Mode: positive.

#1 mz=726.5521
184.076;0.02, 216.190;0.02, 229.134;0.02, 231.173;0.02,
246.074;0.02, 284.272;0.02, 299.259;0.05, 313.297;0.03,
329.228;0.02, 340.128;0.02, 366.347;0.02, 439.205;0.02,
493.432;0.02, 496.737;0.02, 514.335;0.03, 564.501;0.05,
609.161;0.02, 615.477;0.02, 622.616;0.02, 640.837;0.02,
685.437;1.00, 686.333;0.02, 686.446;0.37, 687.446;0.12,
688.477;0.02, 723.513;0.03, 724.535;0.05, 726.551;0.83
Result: Best ion formula, uncertain: C39H77NNaO9+. This ion alone may not settle the call. Some main peaks are unassigned, so the spectrum may be mixed. Retention time: 11.7 min.

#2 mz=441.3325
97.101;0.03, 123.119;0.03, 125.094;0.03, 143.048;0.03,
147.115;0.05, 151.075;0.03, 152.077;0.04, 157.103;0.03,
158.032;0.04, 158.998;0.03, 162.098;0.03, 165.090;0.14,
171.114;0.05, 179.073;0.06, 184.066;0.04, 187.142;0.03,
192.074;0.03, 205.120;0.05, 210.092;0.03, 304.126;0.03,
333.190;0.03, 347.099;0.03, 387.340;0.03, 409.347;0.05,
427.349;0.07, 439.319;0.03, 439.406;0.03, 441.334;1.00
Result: Best ion formula, uncertain: C29H45O3+. The call may need more than this one scan. Retention time: 10.3 min.

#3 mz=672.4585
120.912;0.04, 120.969;0.12 [C2H2O4P+], 163.149;0.04, 164.009;0.28,
211.154;0.04, 213.132;0.04, 215.093;0.05, 241.162;0.05,
285.248;0.04, 355.291;0.04, 413.336;0.04, 452.234;0.04 [C18H40NNaO8P+],
509.411;0.04, 509.457;0.16 [C32H61O4+ (C2H7NNaO4P lost)], 510.460;0.12, 531.445;0.13,
532.442;0.06, 628.438;0.04, 629.371;0.04, 629.421;0.16,
630.410;0.05 [C31H62NNaO8P+ (C3H6 lost)], 668.560;0.04, 669.414;0.06, 669.474;0.06,
670.429;0.05, 670.505;0.09, 670.556;0.04, 672.459;1.00 [C34H68NNaO8P+ (precursor)]
Result: C34H68NNaO8P+; most likely C34H68NO8P as [M+Na]+. No structure assigned. Likely class: Glycerophospholipids. Retention time: 12.3 min.

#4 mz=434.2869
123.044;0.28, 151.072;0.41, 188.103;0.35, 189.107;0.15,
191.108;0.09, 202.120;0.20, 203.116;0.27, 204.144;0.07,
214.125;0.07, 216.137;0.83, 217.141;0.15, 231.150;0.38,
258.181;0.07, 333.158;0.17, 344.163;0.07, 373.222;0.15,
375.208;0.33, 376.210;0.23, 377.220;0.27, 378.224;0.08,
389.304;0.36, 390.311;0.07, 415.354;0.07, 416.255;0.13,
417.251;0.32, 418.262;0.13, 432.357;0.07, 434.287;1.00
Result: Tentatively CCOc1ccc2c(c1)C(C)=CC(C)(C)N2c1cc(OCC)cc2c1NC(C)(C)C=C2C (C28H36N2O2, [M+H]+). What was isolated is the M+1 isotope of that ion. Retention time: 10.9 min.

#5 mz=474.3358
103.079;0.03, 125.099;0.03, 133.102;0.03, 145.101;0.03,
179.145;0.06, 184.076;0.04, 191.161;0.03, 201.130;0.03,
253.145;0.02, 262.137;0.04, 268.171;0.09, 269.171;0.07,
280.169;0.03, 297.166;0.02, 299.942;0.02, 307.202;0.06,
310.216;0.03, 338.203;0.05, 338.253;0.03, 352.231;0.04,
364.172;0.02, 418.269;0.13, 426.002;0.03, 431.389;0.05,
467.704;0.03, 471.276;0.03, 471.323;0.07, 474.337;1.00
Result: By mass alone: 145.101 C11H13+, 133.102 C10H13+. No confident formula. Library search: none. Retention time: 12.0 min.

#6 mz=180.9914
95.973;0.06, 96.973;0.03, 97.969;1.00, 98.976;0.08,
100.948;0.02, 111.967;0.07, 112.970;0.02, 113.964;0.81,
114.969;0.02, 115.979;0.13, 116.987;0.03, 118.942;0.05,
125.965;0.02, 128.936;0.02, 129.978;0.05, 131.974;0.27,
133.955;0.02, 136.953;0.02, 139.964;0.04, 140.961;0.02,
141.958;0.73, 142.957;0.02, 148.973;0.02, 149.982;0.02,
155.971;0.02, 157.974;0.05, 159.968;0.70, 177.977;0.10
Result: Reads as inorganic or metal-containing ion. Retention time: 15.0 min.

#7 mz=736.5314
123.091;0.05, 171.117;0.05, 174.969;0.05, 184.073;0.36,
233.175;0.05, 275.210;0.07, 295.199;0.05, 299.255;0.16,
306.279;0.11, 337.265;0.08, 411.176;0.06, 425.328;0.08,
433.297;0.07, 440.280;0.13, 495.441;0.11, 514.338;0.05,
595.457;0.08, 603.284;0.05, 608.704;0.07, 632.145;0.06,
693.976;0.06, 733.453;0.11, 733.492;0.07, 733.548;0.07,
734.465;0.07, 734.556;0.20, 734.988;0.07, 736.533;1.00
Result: By mass alone: 171.117 C13H15+, 123.091 C7H11N2+. No confident formula. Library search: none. Retention time: 12.0 min.

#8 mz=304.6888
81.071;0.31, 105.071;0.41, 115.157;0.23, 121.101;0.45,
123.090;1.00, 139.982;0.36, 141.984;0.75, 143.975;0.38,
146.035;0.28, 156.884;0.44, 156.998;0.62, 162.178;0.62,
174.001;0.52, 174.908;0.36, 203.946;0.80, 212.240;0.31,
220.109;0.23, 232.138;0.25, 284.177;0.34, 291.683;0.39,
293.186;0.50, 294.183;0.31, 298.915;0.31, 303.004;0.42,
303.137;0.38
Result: No confident formula. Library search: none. Retention time: 11.9 min.

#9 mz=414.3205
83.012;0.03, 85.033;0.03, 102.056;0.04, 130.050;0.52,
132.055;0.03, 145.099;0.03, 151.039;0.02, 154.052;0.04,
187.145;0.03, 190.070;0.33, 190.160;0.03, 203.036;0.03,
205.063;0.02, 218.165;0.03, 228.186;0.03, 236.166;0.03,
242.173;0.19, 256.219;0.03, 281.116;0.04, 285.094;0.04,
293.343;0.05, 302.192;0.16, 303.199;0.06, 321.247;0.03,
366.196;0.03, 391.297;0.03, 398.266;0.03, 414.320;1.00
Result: By mass alone: 130.050 C5H8NO3+, 83.012 C4H3O2+. No confident formula. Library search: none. Retention time: 10.7 min.

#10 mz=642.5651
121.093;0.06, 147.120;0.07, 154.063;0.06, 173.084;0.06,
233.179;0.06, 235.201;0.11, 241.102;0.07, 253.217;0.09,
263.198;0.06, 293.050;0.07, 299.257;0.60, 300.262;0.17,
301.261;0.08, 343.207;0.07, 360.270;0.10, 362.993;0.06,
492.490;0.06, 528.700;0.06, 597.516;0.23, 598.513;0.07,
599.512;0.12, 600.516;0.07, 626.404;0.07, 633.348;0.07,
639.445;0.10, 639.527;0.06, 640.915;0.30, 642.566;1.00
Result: Best ion formula, uncertain: C38H76NO6+. Retention time: 11.6 min.

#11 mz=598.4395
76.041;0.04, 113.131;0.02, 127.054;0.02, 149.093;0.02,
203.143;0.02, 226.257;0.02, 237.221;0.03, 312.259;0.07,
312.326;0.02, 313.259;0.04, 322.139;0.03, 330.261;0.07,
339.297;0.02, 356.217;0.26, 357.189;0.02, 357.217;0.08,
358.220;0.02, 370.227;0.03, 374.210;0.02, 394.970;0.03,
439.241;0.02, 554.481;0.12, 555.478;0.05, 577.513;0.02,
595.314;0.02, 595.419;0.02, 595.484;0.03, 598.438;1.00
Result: By mass alone: 127.054 C10H7+, 113.131 C8H17+. No confident formula. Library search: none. Retention time: 13.5 min.

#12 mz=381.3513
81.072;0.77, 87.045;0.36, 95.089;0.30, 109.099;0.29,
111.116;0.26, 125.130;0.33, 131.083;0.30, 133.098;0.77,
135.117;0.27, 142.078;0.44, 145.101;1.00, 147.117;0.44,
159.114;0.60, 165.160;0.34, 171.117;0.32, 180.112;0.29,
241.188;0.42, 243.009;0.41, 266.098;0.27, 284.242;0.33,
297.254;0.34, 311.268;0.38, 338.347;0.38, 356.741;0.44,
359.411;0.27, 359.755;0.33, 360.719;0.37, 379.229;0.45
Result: Precursor loses HNCO to 338.347. By mass alone: 171.117 C13H15+, 147.117 C11H15+, 145.101 C11H13+, 135.117 C10H15+, 111.116 C8H15+, 87.045 C4H7O2+. No confident formula. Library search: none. Retention time: 11.2 min.

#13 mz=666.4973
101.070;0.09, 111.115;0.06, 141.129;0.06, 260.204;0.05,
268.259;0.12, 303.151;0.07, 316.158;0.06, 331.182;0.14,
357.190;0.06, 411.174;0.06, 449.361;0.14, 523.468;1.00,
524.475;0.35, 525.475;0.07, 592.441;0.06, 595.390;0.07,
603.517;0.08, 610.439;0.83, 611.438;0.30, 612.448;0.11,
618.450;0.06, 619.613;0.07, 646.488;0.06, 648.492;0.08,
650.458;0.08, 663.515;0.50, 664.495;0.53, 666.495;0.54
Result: By mass alone: 101.070 C4H9N2O+. No confident formula. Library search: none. Retention time: 13.3 min.

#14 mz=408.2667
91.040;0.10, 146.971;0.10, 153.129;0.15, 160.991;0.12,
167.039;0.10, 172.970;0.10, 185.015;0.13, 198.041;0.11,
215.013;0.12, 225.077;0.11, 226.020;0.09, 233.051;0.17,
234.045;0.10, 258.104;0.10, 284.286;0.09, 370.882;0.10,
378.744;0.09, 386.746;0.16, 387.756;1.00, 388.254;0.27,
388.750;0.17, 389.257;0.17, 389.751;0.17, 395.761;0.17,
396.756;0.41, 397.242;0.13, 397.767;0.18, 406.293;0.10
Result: By mass alone: 91.040 C3H7O3+. No confident formula. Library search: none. Retention time: 12.1 min.

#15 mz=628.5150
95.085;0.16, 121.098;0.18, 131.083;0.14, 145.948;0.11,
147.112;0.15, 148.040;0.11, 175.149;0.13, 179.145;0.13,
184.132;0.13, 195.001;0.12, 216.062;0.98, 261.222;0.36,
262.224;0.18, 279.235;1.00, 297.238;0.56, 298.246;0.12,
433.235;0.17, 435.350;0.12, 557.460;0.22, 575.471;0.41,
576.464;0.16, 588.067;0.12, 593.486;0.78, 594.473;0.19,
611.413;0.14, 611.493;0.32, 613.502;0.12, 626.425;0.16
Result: By mass alone: 147.112 C6H15N2O2+, 95.085 C7H11+. No confident formula. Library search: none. Retention time: 10.1 min.

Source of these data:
Species: Mus musculus
Acquired on: maXis
Preparation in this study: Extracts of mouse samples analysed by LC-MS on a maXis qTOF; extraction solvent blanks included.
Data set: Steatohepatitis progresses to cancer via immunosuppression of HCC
